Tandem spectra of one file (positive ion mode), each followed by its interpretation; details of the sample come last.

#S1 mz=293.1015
69.033:3 81.070:3 95.085:3 197.059:3 201.091:7[C13H13O2+] 211.075:5[C14H11O2+] 213.091:5[C14H13O2+] 229.086:22[C14H13O3+] 231.101:5[C14H15O3+] 236.055:76 237.060:6 239.070:6[C15H11O3+] 243.064:3 247.096:3 257.080:100[C15H13O4+] 258.084:8 275.091:38[C15H15O5+] 275.174:4
Result: Likely Altenuene, COc1cc(O)c2c(c1)C1=CC(O)C(O)CC1(C)OC2=O (C15H16O6, [M+H]+). Estimated probability 0.89. It comes off at 210 s.
Candidates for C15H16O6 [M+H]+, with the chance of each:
0.89 Altenuene, COc1cc(O)c2c(c1)C1=CC(O)C(O)CC1(C)OC2=O
0.11 none of these

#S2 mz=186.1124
57.070:100[C4H9+] 67.054:23[C5H7+] 79.054:9[C6H7+] 81.070:63[C6H9+] 85.028:47[C4H5O2+] 85.065:21[C5H9O+] 93.070:11[C7H9+] 102.055:87[C4H8NO2+] 102.091:89[C5H12NO+] 121.101:41 122.104:8 123.117:22 125.059:8[C7H9O2+] 126.063:8 133.101:8 140.079:8 149.096:9 167.107:23
Result: Likely formula C9H15NO3 ([M+H]+, ion C9H16NO3+). Estimated probability 0.82. It comes off at 207 s.
Candidates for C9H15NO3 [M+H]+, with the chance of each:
0.07 CC(=O)CC(=O)NC(=O)CC(C)C (in silico)
0.06 2-methyl-N-(3-oxobutanoyl)butanamide, CCC(C)C(=O)NC(=O)CC(C)=O
0.04 N-(3-oxobutanoyl)pentanamide, CCCCC(=O)NC(=O)CC(C)=O
0.83 none of these

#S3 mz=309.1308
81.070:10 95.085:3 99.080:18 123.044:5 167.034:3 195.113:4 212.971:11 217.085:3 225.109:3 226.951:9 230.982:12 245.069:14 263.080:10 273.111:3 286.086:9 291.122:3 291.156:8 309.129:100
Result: Tentative composition C14H22NaO6+. This ion alone may not settle the call. It comes off at 209 s.

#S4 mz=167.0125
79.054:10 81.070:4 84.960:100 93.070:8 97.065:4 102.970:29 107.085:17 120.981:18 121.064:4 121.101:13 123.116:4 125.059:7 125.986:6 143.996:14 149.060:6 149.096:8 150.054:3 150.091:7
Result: Probably not a sample metabolite as such: calcium adduct ion, CaC5H7N2O2+. Estimated probability 0.52. It comes off at 205 s.

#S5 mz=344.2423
62.060:4[C2H8NO+] 81.070:5[C6H9+] 84.081:3 101.023:5[C4H5O3+] 102.091:100[C5H12NO+] 103.094:3 109.101:2 119.034:3 123.044:2 123.117:18[C9H15+] 128.107:4 163.072:6 177.088:10 184.169:3 207.099:6 244.153:3 344.242:56[precursor]
Result: Tentative composition C18H34NO5+. Estimated probability 0.51. It comes off at 204 s.

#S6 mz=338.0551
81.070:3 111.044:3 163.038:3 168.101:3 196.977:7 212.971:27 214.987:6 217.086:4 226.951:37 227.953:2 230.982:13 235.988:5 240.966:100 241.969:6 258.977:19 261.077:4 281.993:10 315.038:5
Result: Likely inorganic or metal-containing ion. Estimated probability 0.80. It comes off at 206 s.

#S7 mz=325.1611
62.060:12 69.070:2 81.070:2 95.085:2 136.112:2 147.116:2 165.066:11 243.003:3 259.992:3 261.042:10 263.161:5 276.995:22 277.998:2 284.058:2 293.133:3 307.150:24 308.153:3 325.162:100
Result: Composition C15H26NaO6+; not identified further. This scan alone may not settle the call. It comes off at 209 s.

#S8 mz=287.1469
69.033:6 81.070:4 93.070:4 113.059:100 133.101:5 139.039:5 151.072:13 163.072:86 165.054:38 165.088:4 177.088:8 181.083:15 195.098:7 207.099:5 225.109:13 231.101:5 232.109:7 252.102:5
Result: By mass alone: 113.059 C6H9O2+, 69.033 C4H5O+. It comes off at 206 s.

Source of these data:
Species: Alternaria
Acquired on: Q Exactive
Method: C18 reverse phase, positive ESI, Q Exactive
Material: fungal culture extract
Time: 3 weeks
Extract: ethyl acetate
Data set: Chemical and Genetic Fungal Diversity
MassIVE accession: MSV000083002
